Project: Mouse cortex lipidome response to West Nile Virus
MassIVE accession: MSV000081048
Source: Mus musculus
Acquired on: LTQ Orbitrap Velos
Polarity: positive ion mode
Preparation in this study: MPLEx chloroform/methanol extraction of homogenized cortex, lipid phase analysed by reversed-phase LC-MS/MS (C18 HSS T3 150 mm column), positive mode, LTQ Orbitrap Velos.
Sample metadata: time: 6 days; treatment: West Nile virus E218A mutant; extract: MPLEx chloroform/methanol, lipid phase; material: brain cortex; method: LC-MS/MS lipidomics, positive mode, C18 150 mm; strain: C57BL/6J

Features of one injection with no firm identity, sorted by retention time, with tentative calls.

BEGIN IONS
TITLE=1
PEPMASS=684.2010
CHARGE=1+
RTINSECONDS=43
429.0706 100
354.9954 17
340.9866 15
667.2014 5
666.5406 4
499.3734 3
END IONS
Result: Likely siloxane background ion. A better scan would help confirm this. (p = 0.93)

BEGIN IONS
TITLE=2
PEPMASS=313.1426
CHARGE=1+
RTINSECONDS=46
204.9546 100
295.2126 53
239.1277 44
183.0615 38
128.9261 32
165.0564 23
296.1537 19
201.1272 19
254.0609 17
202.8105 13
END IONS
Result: Tentative composition C19H21O4+. A better scan would help confirm this.

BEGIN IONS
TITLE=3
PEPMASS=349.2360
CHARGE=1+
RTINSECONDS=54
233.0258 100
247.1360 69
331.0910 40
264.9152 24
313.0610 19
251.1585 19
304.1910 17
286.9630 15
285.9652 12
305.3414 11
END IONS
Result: Tentative composition C21H33O4+. A better scan would help confirm this. Some main peaks are unassigned, so the spectrum may be mixed.

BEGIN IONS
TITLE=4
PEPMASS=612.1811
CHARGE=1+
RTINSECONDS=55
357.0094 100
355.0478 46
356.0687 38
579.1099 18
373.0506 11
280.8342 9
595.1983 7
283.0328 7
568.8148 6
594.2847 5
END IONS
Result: Likely siloxane background ion. A better scan would help confirm this. (p = 0.93)

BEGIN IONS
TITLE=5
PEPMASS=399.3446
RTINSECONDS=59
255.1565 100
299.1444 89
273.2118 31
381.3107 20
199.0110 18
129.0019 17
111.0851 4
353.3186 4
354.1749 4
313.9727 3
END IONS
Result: Tentative composition C24H47O4+. Some main peaks are unassigned, so the spectrum may be mixed.

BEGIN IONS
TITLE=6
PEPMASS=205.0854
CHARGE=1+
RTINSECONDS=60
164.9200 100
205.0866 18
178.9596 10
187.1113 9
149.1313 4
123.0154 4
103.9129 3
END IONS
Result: Likely inorganic or metal-containing ion. A better scan would help confirm this. (p = 0.78)

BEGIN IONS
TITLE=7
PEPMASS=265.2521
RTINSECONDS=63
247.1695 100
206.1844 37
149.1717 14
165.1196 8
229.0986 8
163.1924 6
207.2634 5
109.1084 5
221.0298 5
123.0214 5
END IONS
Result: The ion is C18H33O+. A better scan would help confirm this. Some main peaks are unassigned, so the spectrum may be mixed.

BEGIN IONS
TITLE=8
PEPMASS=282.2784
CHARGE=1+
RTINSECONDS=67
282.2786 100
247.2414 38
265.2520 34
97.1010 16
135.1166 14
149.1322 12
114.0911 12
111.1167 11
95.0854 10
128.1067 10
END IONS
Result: A weak lead: FA 18:1 amide, C18H35NO, [M+H]+. (p = 0.53).
Fragment ions: 95.0854 = C7H11+ | 97.1010 = C7H13+ | 111.1167 = C8H15+ | 114.0911 = C6H12NO+ | 128.1067 = C7H14NO+ | 135.1166 = C10H15+ | 149.1322 = C11H17+ | 247.2414 = C18H31+ | 265.2520 = C18H33O+ | 282.2786 = C18H36NO+ (precursor)

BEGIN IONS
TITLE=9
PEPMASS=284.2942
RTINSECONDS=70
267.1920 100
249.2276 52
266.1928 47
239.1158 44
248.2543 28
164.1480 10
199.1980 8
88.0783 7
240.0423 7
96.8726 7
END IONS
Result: Tentative composition C18H38NO+.

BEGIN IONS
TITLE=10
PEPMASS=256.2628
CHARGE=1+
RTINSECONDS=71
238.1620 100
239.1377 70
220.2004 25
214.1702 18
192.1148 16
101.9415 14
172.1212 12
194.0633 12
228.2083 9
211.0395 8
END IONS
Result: Tentative composition C16H34NO+. A better scan would help confirm this.

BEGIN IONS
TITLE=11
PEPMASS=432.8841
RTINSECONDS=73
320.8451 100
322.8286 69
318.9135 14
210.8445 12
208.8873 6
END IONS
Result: Likely inorganic or metal-containing ion. A better scan would help confirm this. (p = 0.78)

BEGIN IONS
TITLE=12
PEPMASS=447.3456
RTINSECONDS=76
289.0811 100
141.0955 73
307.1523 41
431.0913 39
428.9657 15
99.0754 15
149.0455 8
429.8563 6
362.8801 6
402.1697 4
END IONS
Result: Tentative composition C28H47O4+. A better scan would help confirm this. Some main peaks are unassigned, so the spectrum may be mixed.

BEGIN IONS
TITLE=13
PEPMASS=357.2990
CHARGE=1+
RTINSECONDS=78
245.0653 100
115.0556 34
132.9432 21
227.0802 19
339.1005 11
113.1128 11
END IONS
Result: Tentative composition C21H41O4+. A better scan would help confirm this. Some main peaks are unassigned, so the spectrum may be mixed.

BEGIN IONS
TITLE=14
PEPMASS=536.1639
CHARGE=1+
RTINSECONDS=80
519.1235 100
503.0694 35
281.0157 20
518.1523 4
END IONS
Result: Likely siloxane background ion. A better scan would help confirm this. (p = 0.93)

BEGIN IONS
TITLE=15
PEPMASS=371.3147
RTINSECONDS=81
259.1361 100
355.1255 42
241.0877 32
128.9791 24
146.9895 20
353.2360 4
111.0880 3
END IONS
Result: Tentative composition C22H43O4+. A better scan would help confirm this. Some main peaks are unassigned, so the spectrum may be mixed.

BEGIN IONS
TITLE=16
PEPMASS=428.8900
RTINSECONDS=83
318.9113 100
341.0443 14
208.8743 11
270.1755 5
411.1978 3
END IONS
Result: The ion is C9H16Cl6O4P+. A better scan would help confirm this.

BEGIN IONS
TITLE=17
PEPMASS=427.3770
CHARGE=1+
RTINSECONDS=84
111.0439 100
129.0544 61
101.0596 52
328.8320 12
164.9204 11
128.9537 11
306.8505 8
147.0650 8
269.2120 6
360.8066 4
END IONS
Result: Low-mass fragments fit 147.0650 C6H11O4+, 129.0544 C6H9O3+, 111.0439 C6H7O2+, 101.0596 C5H9O2+. Tentative formulas, best first: C26H51O4+ (score 0.46, explains 46%). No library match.

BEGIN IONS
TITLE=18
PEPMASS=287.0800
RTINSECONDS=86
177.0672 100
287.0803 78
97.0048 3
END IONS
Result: Tentative composition C9H21O6P2+. (p = 0.67).
Structure candidates for C9H20O6P2 [M+H]+, most likely first: CCC1(COP(C)(=O)OC)COP(C)(=O)OC1 (29%) | none of these (71%)
Fragment ions: 177.0672 = C7H14O3P+ | 287.0803 = C9H21O6P2+ (precursor)

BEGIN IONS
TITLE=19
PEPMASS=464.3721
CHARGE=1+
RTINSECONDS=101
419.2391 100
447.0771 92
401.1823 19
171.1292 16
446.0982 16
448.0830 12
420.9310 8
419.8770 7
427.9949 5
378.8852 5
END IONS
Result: Tentative composition C28H50NO4+. A better scan would help confirm this. Some main peaks are unassigned, so the spectrum may be mixed.

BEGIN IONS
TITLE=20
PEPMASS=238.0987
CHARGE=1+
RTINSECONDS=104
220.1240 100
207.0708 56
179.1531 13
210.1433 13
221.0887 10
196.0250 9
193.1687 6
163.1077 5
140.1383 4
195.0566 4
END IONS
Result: The ion is C13H17ClNO+. A better scan would help confirm this. Some main peaks are unassigned, so the spectrum may be mixed.

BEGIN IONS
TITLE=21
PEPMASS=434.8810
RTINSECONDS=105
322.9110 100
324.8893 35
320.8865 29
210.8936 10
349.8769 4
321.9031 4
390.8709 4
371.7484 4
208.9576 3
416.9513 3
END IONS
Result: Likely inorganic or metal-containing ion. (p = 0.80)

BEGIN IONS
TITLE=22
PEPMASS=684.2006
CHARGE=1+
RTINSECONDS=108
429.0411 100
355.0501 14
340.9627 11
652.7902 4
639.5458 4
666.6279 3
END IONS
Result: Likely siloxane background ion. A better scan would help confirm this. (p = 0.93)

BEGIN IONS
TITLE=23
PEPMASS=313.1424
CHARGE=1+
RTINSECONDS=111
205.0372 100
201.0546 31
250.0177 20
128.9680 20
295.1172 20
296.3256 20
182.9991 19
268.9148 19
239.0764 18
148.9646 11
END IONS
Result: Tentative composition C19H21O4+. A better scan would help confirm this.

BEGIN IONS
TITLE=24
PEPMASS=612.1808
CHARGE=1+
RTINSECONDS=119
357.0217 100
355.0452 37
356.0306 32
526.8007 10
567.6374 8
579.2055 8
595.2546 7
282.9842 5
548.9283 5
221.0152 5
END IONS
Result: Likely siloxane background ion. A better scan would help confirm this. (p = 0.92)

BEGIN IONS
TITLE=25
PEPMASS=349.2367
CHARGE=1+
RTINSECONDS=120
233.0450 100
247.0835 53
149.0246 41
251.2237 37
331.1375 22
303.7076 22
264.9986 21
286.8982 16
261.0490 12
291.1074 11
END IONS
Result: Tentative composition C21H33O4+. A better scan would help confirm this. Some main peaks are unassigned, so the spectrum may be mixed.

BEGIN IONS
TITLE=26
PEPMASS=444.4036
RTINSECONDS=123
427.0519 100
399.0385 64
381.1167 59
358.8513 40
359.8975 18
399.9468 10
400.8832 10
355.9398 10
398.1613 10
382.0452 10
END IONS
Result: Tentative composition C26H54NO4+. A better scan would help confirm this. Some main peaks are unassigned, so the spectrum may be mixed.

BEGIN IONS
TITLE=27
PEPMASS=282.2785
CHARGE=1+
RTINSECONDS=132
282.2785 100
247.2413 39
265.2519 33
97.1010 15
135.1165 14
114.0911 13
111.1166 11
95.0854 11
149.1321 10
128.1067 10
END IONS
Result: A weak lead: FA 18:1 amide, C18H35NO, [M+H]+. (p = 0.53).
Fragment ions: 95.0854 = C7H11+ | 97.1010 = C7H13+ | 111.1166 = C8H15+ | 114.0911 = C6H12NO+ | 128.1067 = C7H14NO+ | 135.1165 = C10H15+ | 149.1321 = C11H17+ | 247.2413 = C18H31+ | 265.2519 = C18H33O+ | 282.2785 = C18H36NO+ (precursor)

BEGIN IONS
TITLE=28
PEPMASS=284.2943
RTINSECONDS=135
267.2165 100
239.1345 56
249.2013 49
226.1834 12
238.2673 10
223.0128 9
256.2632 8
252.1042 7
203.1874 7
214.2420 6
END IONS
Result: Tentative composition C18H38NO+. A better scan would help confirm this.

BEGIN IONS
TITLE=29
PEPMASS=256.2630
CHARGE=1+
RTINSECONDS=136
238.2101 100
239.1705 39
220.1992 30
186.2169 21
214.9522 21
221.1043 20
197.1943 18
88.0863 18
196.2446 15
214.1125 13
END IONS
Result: Tentative composition C16H34NO+. A better scan would help confirm this. Some main peaks are unassigned, so the spectrum may be mixed.

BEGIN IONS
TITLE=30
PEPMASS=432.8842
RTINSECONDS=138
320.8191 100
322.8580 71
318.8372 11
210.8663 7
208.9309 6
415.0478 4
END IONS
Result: Likely inorganic or metal-containing ion. (p = 0.65)
